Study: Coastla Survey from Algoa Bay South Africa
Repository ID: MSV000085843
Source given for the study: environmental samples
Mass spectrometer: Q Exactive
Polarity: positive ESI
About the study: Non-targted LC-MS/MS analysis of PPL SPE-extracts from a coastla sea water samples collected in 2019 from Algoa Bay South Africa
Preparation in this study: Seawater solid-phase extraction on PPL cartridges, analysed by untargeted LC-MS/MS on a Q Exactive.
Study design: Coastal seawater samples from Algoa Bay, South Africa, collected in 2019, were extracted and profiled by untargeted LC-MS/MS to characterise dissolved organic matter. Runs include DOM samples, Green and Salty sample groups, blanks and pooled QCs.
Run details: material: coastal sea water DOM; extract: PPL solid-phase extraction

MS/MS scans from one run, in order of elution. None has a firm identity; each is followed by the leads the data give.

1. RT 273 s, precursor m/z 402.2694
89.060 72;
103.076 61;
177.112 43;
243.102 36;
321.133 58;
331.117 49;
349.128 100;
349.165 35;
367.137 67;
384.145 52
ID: Tentative composition C17H40NO9+. This spectrum alone may not be enough to confirm it.

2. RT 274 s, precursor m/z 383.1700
109.065 32 (C7H9O+);
161.096 32 (C11H13O+);
183.065 100 (C9H11O4+);
187.112 34 (C13H15O+);
203.106 34 (C13H15O2+);
215.107 32 (C14H15O2+);
259.133 33 (C16H19O3+);
261.112 76 (C15H17O4+);
348.148 52;
365.134 37
ID: C19H27O8+; most likely C19H26O8 as [M+H]+. No structure assigned. Confidence 0.83.

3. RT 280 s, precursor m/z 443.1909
99.045 92 (C5H7O2+);
139.076 38 (C8H11O2+);
149.096 46 (C10H13O+);
181.086 43 (C10H13O3+);
205.086 54 (C12H13O3+);
365.160 46 (C19H25O7+ loss of C2H6O3);
390.160 38;
407.169 100;
408.171 41;
425.165 40
ID: Tentative composition C21H31O10+. Confidence 0.60.

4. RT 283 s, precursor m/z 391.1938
149.023 15 (C8H5O3+);
241.122 2;
319.173 3 (C13H28NaO7+ loss of C3H4O2);
327.123 2;
327.160 2;
345.134 2;
355.155 2;
373.121 3;
373.169 4;
391.193 100 (C16H32NaO9+ precursor)
ID: C16H32NaO9+; most likely C16H32O9 as [M+Na]+. No structure assigned. This ion alone may not settle the call. Confidence 0.75.

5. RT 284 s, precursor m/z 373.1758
100.076 37 (C5H10NO+);
128.071 39 (C6H10NO2+);
193.110 7 (C11H15NO2+•);
200.107 5 (C13H14NO+);
228.101 11 (C14H14NO2+);
238.122 8 (C16H16NO+);
327.169 17;
329.222 11;
355.162 6;
373.175 100 (C20H25N2O5+ precursor)
ID: C20H25N2O5+; most likely C20H24N2O5 as [M+H]+. No structure assigned. Confidence 0.80.

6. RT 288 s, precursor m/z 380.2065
219.138 54 (C14H19O2+);
221.153 45;
299.128 53 (C18H19O4+ loss of C2H11NO2);
317.139 47 (C18H21O5+ loss of C2H9NO);
327.123 41;
345.133 98;
345.171 47 (C20H25O5+ loss of H2O + NH3);
362.161 52;
363.144 100;
380.210 71 (C20H30NO6+ precursor)
ID: The ion is C20H30NO6+. Confidence 0.98.

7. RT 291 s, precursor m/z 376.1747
312.160 5 (C19H22NO3+ loss of CH2O2 + H2O);
313.144 3 (C19H21O4+ loss of CH5NO2);
330.135 4;
330.169 5;
340.156 7 (C20H22NO4+ loss of 2 H2O);
341.139 4 (C20H21O5+ loss of H2O + NH3);
358.128 9;
358.169 11;
359.153 5;
376.176 100 (C20H26NO6+ precursor)
ID: Tentative composition C20H26NO6+. Confidence 0.58.

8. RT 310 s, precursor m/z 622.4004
87.045 13 (C4H7O2+);
89.060 90 (C4H9O2+);
103.076 100 (C5H11O2+);
117.092 6 (C6H13O2+);
133.086 61 (C6H13O3+);
147.102 36 (C7H15O3+);
177.112 14 (C8H17O4+);
219.101 5 (C13H15O3+);
245.118 6 (C15H17O3+);
587.210 6
ID: [M+NH4]+ of C27H56O14; best candidate, uncertain: COCCOCCOCCOCCOCCOCCOCCOCCOCCOCCOCCOCCOCCO. Confidence 0.63.
Ranked candidates for C27H56O14 [M+NH4]+: COCCOCCOCCOCCOCCOCCOCCOCCOCCOCCOCCOCCOCCO, p=63%; none of these, p=37%

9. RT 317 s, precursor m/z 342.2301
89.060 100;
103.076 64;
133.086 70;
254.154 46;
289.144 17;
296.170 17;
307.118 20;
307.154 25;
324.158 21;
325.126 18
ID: Fragments with one fitting formula: 133.086 C6H13O3+, 103.076 C5H11O2+, 89.060 C4H9O2+. Possible markers: 133.086 (polyethylene glycol unit), 89.060 (polyethylene glycol unit).

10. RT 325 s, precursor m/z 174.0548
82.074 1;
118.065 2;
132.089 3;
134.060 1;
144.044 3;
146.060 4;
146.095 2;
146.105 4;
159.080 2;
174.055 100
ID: C10H8NO2+; most likely C10H7NO2 as [M+H]+. No structure assigned.

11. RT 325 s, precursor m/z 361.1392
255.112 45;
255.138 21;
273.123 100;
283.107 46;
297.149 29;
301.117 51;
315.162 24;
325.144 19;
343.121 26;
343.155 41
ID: Unassigned.

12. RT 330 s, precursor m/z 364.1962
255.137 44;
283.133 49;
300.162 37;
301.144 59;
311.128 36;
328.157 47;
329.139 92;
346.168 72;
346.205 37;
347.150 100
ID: No confident match or formula.

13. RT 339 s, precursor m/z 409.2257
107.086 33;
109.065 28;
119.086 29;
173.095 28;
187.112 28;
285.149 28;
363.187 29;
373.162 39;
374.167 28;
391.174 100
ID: Fragments with one fitting formula: 119.086 C9H11+, 109.065 C7H9O+, 107.086 C8H11+.

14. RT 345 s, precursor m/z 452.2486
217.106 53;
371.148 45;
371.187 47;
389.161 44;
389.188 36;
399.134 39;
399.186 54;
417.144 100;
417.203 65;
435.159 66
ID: No annotation.

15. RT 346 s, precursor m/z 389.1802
83.050 10 (C5H7O+);
83.086 3;
111.044 16 (C6H7O2+);
127.075 6 (C7H11O2+);
129.055 5 (C6H9O3+);
155.070 100 (C8H11O3+);
173.081 25 (C8H13O4+);
217.107 22 (C10H17O5+);
261.133 3;
345.155 5 (C16H25O8+ loss of C2H4O)
ID: Tentative composition C18H29O9+. Confidence 0.85.

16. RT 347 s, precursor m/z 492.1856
107.049 49 (C7H7O+);
133.065 100 (C9H9O+);
149.060 16 (C9H9O2+);
159.081 8 (C11H11O+);
245.096 9 (C18H13O+);
263.107 34 (C18H15O2+);
281.117 72 (C18H17O3+);
299.128 84 (C18H19O4+);
439.171 8;
457.188 12
ID: [M+NH4]+ of C24H26O10; a weak lead is Enterolactone 3''-glucuronide, O=C1OCC(Cc2cccc(OC3OC(C(=O)O)C(O)C(O)C3O)c2)C1Cc1cccc(O)c1 or something close to it. Confidence 0.51.
Ranked candidates for C24H26O10 [M+NH4]+: Enterolactone 3''-glucuronide, O=C1OCC(Cc2cccc(OC3OC(C(=O)O)C(O)C(O)C3O)c2)C1Cc1cccc(O)c1, p=26%; Enterolactone 3'-glucuronide, O=C1OCC(Cc2cccc(O)c2)C1Cc1cccc(OC2OC(C(=O)O)C(O)C(O)C2O)c1, p=24%; none of these, p=50%

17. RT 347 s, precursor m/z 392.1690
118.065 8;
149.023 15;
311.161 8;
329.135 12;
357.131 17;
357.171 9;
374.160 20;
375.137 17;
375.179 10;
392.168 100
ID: Precursor loses H2O to 374.160. Fragments with one fitting formula: 118.065 C8H8N+.

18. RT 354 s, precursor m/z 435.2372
107.086 50 (C8H11+);
123.081 53 (C8H11O+);
133.101 48 (C10H13+);
135.081 44;
137.060 49 (C8H9O2+);
149.096 48 (C10H13O+);
353.212 49 (C23H29O3+ loss of CH6O4);
363.196 50 (C24H27O3+ loss of H8O4);
381.208 100 (C24H29O4+ loss of 3 H2O);
399.222 88
ID: C24H35O7+; most likely C24H34O7 as [M+H]+. No structure assigned. Confidence 0.72.

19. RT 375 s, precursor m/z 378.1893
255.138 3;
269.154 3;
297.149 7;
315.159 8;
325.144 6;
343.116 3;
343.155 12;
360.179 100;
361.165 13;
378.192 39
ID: Precursor loses NH3 to 361.165, H2O to 360.179.

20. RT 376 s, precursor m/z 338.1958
217.122 26 (C14H17O2+);
257.154 25 (C17H21O2+ loss of CH7NO3);
275.130 25;
275.163 31;
285.149 26 (C18H21O3+ loss of 2 H2O + NH3);
302.177 35 (C18H24NO3+ loss of 2 H2O);
303.160 58 (C18H23O4+ loss of H2O + NH3);
320.188 27;
321.134 100;
321.170 36 (C18H25O5+ loss of NH3)
ID: The ion is C18H28NO5+. Confidence 0.99.

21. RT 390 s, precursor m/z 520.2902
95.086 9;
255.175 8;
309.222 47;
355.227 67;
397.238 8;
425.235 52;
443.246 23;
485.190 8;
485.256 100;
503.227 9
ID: Fragments with one fitting formula: 95.086 C7H11+.

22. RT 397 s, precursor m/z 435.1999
107.086 52 (C8H11+);
109.065 53 (C7H9O+);
135.080 63;
145.101 65 (C11H13+);
149.096 52 (C10H13O+);
177.091 56 (C11H13O2+);
199.021 93;
371.185 63;
399.177 60;
417.192 100 (C23H29O7+ loss of H2O)
ID: Tentative composition C23H31O8+. This ion alone may not settle the call. Confidence 0.86.

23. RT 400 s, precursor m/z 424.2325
325.180 34 (C21H25O3+ loss of CH9NO4);
343.154 61;
343.191 41 (C21H27O4+ loss of CH7NO3);
361.164 59;
361.202 29 (C21H29O5+ loss of CH5NO2);
371.149 43;
371.186 55 (C22H27O5+ loss of 2 H2O + NH3);
389.159 100;
389.197 63 (C22H29O6+ loss of H2O + NH3);
407.164 71
ID: C22H34NO7+; most likely C22H30O7 as [M+NH4]+. No structure assigned. Confidence 0.88.

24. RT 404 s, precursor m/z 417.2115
83.050 18 (C5H7O+);
101.060 12 (C5H9O2+);
111.044 39 (C6H7O2+);
127.075 6 (C7H11O2+);
129.055 21 (C6H9O3+);
155.070 100 (C8H11O3+);
173.081 73 (C8H13O4+);
217.107 43 (C10H17O5+);
345.154 15 (C16H25O8+ loss of C4H8O);
399.176 6
ID: C20H33O9+; most likely C20H32O9 as [M+H]+. No structure assigned. Confidence 0.71.
Ranked candidates for C20H32O9 [M+H]+: O=C1CCCCC(=O)OCCOCCOC(=O)CCCCC(=O)OCCCCO1 (in silico), p=12%; CC1CCOC(=O)CCCCC(=O)OCCOCCOC(=O)CCCCC(=O)O1 (in silico), p=3%; none of these, p=85%

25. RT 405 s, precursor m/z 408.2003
173.081 100 (C8H13O4+);
201.111 51;
285.149 31 (C18H21O3+);
299.164 42;
327.159 87;
345.170 43 (C20H25O5+ loss of CH5NO2);
355.152 35;
373.165 66 (C21H25O6+ loss of H2O + NH3);
373.198 34;
391.175 79 (C21H27O7+ loss of NH3)
ID: C21H30NO7+; most likely C21H26O7 as [M+NH4]+. No structure assigned. Confidence 0.77.

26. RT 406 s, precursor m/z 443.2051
95.086 48 (C7H11+);
107.086 35 (C8H11+);
133.101 40 (C10H13+);
165.139 78;
229.122 50 (C15H17O2+);
333.185 41 (C23H25O2+);
361.180 51 (C24H25O3+ loss of CH6O4);
379.190 78;
425.152 39;
425.198 100
ID: C25H31O7+; most likely C25H30O7 as [M+H]+. No structure assigned. Confidence 0.90.

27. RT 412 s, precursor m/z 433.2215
95.086 84 (C7H11+);
107.086 94 (C8H11+);
109.065 77 (C7H9O+);
119.086 71 (C9H11+);
135.081 72;
145.101 71 (C11H13+);
159.117 68 (C12H15+);
173.096 71 (C12H13O+);
415.164 100;
415.217 89
ID: The ion is C24H33O7+. Confidence 0.90.

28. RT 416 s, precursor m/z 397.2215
107.086 46 (C8H11+);
121.101 61 (C9H13+);
133.101 76 (C10H13+);
135.080 61;
137.096 47 (C9H13O+);
161.132 64 (C12H17+);
189.127 49 (C13H17O+);
207.138 44 (C13H19O2+);
305.175 100 (C18H25O4+ loss of C3H8O3);
351.159 48
ID: C21H33O7+; most likely C21H32O7 as [M+H]+. No structure assigned. Confidence 0.84.

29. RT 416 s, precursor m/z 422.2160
125.096 35 (C8H13O+);
143.070 48 (C7H11O3+);
189.112 33 (C9H17O4+);
227.127 91;
245.138 31 (C12H21O5+);
341.175 65 (C21H25O4+ loss of CH7NO3);
359.186 68 (C21H27O5+ loss of CH5NO2);
369.170 54 (C22H25O5+ loss of 2 H2O + NH3);
387.183 100;
405.194 87
ID: C22H32NO7+; most likely C22H28O7 as [M+NH4]+. No structure assigned. A better scan would help confirm this. Confidence 0.90.

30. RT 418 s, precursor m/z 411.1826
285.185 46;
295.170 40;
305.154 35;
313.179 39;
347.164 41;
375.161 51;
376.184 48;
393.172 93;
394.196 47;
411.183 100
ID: No confident match or formula.

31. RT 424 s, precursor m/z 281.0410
90.968 100 (C2H3S2+);
190.073 11 (C10H10N2O2+•);
205.098 7 (C11H13N2O2+ loss of CS2);
208.043 16 (C10H10NO2S+ loss of C2H3NS);
217.122 9;
218.125 9;
233.038 46 (C11H9N2O2S+ loss of CH4S);
246.120 6;
264.131 14;
281.041 13 (C12H13N2O2S2+ precursor)
ID: [M+H]+ of C12H12N2O2S2; a weak lead is COc1ccc2c(c1)NC(=O)C21CN=C(SC)S1 or something close to it. Confidence 0.50.
Ranked candidates for C12H12N2O2S2 [M+H]+: COc1ccc2c(c1)NC(=O)C21CN=C(SC)S1, p=25%; none of these, p=75%

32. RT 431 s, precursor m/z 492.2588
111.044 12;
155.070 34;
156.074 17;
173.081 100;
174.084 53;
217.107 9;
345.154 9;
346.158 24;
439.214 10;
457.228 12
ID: Fragments with one fitting formula: 155.070 C8H11O3+, 111.044 C6H7O2+.

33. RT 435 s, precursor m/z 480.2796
111.044 15 (C6H7O2+);
129.055 12 (C6H9O3+);
155.070 39 (C8H11O3+);
173.081 100 (C8H13O4+);
245.138 66 (C12H21O5+);
373.186 18;
399.223 10 (C17H35O10+ loss of C5H7N);
427.214 13;
445.181 9;
445.234 14
ID: Tentative composition C22H42NO10+. Confidence 0.90.

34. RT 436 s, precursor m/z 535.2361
83.050 6 (C5H7O+);
101.060 3;
111.044 13 (C6H7O2+);
129.055 5 (C6H9O3+);
155.070 58 (C8H11O3+);
173.081 100 (C8H13O4+);
217.107 38 (C10H17O5+);
345.154 20 (C16H25O8+);
389.181 9 (C18H29O9+);
517.229 5 (C24H37O12+ loss of H2O)
ID: C24H39O13+; most likely C24H38O13 as [M+H]+. No structure assigned. Confidence 0.90.
Ranked candidates for C24H38O13 [M+H]+: O=C(O)CCCCC(=O)OCCOCCOC(=O)CCCCC(=O)OCCOC(=O)CCCCC(=O)O (in silico), p=10%; none of these, p=90%
